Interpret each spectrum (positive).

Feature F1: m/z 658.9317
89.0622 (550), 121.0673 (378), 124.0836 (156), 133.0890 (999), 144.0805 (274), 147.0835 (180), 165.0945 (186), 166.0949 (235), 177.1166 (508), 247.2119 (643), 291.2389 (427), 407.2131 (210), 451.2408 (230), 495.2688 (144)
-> No formula scored well. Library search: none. Observed at 420 s.

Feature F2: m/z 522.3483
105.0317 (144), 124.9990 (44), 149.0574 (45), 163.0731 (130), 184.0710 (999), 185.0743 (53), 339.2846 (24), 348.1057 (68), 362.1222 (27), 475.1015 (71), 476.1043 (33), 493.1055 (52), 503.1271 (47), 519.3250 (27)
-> Ion formula probably C26H51NO7P+. The selected precursor is its M+2 isotope peak. Observed at 397 s.

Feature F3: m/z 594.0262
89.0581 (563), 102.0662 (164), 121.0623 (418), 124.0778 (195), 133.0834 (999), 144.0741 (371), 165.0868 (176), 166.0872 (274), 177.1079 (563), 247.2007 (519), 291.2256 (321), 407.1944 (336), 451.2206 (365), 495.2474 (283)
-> Fragments with one fitting formula: 124.0778 C7H10NO+, 89.0581 C4H9O2+. No formula scored well. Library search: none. Observed at 413 s.

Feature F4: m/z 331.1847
93.0691 (16), 95.0847 (13), 105.0323 (258), 106.0361 (27), 119.0479 (76), 133.1003 (14), 135.1152 (16), 149.0580 (999, C7H10NaO2+), 150.0614 (106), 163.0746 (92), 197.0106 (24), 215.0197 (30), 247.0827 (14), 331.1853 (95, precursor)
-> Tentatively 2-(2-heptoxyethoxy)ethyl benzoate, CCCCCCCOCCOCCOC(=O)c1ccccc1 (C18H28O4, [M+Na]+). Observed at 385 s.
Candidates for C18H28O4 [M+Na]+, with the chance of each: 2-(2-heptoxyethoxy)ethyl benzoate, CCCCCCCOCCOCCOC(=O)c1ccccc1: 0.58 | something else: 0.42

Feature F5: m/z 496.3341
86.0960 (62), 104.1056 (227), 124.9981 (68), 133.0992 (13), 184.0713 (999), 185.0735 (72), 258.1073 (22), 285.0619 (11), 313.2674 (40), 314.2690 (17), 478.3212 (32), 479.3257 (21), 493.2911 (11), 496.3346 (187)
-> Fragments with one fitting formula: 104.1056 C5H14NO+, 86.0960 C5H12N+. No formula scored well. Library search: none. Observed at 391 s.

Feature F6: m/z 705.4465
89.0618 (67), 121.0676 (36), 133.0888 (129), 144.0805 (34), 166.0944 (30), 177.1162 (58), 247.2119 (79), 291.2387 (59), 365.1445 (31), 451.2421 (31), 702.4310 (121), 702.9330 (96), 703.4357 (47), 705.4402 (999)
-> Fragments with one fitting formula: 89.0618 C4H9O2+. No formula scored well. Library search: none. Observed at 419 s.

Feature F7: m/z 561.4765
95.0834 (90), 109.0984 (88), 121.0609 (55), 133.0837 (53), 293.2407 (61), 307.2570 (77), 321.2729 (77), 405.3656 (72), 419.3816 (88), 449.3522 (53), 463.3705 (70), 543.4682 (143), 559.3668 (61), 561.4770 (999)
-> Neutral losses: H2O to 543.4682. No formula scored well. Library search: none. Observed at 411 s.

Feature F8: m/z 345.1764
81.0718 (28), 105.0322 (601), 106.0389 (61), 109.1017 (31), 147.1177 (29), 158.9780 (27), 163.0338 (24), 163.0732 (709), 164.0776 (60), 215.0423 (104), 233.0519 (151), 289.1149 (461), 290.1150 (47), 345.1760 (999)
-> Neutral losses: C4H8 to 289.1149. Tentative formulas, best first: C18H25N4OS+ 0.15. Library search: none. Observed at 388 s.

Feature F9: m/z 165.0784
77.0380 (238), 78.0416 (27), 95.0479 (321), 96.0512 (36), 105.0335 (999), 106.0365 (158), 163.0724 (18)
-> Tentative formulas, best first: C7H9N4O+ 0.71. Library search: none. Observed at 408 s.

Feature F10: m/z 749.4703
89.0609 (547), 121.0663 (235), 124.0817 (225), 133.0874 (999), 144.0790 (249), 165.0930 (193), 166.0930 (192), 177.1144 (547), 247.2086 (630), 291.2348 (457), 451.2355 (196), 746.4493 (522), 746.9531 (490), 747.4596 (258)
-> Fragments with one fitting formula: 89.0609 C4H9O2+. No formula scored well. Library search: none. Observed at 416 s.

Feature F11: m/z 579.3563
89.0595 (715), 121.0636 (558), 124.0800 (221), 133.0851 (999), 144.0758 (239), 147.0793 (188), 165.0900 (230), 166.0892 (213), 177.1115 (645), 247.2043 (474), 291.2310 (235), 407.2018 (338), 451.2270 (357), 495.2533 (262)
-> Fragments with one fitting formula: 89.0595 C4H9O2+. No formula scored well. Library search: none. Observed at 414 s.

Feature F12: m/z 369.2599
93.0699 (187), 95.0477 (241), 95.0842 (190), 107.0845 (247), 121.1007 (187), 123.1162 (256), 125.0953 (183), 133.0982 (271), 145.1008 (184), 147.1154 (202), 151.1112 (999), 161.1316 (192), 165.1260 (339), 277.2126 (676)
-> No formula scored well. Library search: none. Observed at 385 s.

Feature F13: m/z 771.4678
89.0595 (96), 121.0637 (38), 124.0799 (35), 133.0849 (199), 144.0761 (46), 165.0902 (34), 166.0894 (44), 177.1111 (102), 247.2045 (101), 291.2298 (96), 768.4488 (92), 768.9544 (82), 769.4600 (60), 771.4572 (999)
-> Fragments with one fitting formula: 89.0595 C4H9O2+. No formula scored well. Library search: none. Observed at 415 s.

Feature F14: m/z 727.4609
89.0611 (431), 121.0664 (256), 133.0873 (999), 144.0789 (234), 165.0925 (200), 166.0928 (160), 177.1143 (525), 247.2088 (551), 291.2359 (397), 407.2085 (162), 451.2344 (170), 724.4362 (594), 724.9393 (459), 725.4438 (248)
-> Fragments with one fitting formula: 89.0611 C4H9O2+. No formula scored well. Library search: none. Observed at 416 s.

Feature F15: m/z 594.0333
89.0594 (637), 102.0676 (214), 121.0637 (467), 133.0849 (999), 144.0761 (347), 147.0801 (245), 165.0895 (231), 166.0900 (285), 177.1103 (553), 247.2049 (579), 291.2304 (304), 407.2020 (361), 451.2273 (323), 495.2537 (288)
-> Fragments with one fitting formula: 89.0594 C4H9O2+. No formula scored well. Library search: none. Observed at 415 s.

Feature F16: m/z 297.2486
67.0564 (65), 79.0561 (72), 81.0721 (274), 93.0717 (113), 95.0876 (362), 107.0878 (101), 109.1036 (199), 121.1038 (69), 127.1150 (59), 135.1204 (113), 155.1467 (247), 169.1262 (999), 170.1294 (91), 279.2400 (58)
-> Fragments with one fitting formula: 95.0876 C7H11+, 93.0717 C7H9+, 79.0561 C6H7+. No formula scored well. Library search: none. Observed at 422 s.

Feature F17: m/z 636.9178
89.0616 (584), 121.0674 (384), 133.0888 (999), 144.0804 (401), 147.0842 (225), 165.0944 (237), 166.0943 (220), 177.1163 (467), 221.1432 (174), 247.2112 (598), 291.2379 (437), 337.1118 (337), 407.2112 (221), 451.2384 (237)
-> Fragments with one fitting formula: 89.0616 C4H9O2+. No formula scored well. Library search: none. Observed at 421 s.

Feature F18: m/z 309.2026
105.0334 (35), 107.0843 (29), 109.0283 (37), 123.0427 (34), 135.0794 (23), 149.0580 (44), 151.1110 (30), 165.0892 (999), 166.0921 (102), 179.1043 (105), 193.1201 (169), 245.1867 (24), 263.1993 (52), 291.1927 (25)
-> Tentative formulas, best first: C13H29N2O6+ 0.80. The first would be C13H28N2O6 as [M+H]+. Assuming C13H29N2O6+: main product ions: 263.1993 C12H27N2O4+, 193.1201 C7H17N2O4+, 179.1043 C6H15N2O4+, 165.0892 C5H13N2O4+, 149.0580 C4H9N2O4+. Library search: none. Observed at 387 s.

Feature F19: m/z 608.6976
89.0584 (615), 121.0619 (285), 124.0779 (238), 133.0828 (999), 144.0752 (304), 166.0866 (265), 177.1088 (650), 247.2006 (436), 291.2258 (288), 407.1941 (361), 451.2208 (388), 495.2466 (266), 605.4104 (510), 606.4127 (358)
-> Fragments with one fitting formula: 124.0779 C7H10NO+, 89.0584 C4H9O2+. No formula scored well. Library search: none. Observed at 413 s.

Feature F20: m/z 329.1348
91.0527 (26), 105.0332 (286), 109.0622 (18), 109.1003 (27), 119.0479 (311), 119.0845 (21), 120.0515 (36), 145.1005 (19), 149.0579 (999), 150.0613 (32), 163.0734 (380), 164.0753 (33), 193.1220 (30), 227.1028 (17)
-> Tentative formulas, best first: C14H21N2O7+ 0.30. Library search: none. Observed at 384 s.

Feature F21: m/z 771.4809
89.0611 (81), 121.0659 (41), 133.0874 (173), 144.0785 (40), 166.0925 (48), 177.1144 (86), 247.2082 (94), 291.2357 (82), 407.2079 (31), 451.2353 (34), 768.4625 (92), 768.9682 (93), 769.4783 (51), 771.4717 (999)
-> Fragments with one fitting formula: 89.0611 C4H9O2+. No formula scored well. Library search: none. Observed at 416 s.

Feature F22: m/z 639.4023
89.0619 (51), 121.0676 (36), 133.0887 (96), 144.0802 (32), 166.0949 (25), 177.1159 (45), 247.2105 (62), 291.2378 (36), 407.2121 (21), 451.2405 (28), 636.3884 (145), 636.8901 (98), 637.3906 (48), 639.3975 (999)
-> Fragments with one fitting formula: 89.0619 C4H9O2+. No formula scored well. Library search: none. Observed at 421 s.

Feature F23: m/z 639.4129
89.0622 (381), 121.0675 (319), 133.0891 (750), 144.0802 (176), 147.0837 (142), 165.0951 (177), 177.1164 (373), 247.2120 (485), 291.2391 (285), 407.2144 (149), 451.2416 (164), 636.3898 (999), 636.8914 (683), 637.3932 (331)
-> Ion formula probably C33H60NaO10+. A better scan would help confirm this. Observed at 419 s.

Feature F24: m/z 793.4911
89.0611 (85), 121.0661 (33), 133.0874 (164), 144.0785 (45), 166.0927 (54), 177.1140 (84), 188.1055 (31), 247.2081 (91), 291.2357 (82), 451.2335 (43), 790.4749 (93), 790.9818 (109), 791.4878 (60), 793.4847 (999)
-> Fragments with one fitting formula: 89.0611 C4H9O2+. No formula scored well. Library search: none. Observed at 417 s.

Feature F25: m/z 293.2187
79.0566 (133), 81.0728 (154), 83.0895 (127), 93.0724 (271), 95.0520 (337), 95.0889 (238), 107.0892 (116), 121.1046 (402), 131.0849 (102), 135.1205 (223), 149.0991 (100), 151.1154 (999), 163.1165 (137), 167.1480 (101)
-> No formula scored well. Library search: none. Observed at 431 s.

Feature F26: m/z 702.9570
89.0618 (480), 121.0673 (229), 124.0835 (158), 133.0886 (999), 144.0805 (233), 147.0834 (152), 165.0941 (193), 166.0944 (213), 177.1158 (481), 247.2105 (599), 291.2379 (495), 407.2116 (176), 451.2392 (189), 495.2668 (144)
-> Fragments with one fitting formula: 89.0618 C4H9O2+. No formula scored well. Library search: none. Observed at 418 s.

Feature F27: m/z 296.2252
79.0528 (248, C6H7+), 81.0330 (752, C5H5O+), 81.0690 (375, C6H9+), 91.0535 (365, C7H7+), 93.0689 (445, C7H9+), 95.0476 (570, C6H7O+), 105.0683 (390, C8H9+), 107.0845 (360, C8H11+), 119.0829 (252), 133.0998 (556, C10H13+), 151.1098 (999), 165.1248 (756), 215.0185 (478), 277.2128 (419)
-> Ion formula probably C17H30NO3+. A better scan would help confirm this. Observed at 409 s.

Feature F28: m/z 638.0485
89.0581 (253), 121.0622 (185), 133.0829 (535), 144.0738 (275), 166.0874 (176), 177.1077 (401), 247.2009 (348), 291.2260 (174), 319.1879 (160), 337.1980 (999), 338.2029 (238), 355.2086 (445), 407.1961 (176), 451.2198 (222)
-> Fragments with one fitting formula: 89.0581 C4H9O2+. No formula scored well. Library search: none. Observed at 413 s.

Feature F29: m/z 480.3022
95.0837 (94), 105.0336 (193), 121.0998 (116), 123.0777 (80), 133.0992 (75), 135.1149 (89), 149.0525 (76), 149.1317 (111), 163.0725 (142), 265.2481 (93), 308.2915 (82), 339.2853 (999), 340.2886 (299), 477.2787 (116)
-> Neutral losses: C2H8NO4P to 339.2853. No formula scored well. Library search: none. Observed at 394 s.

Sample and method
Organism: Homo sapiens
MS platform: maXis
Preparation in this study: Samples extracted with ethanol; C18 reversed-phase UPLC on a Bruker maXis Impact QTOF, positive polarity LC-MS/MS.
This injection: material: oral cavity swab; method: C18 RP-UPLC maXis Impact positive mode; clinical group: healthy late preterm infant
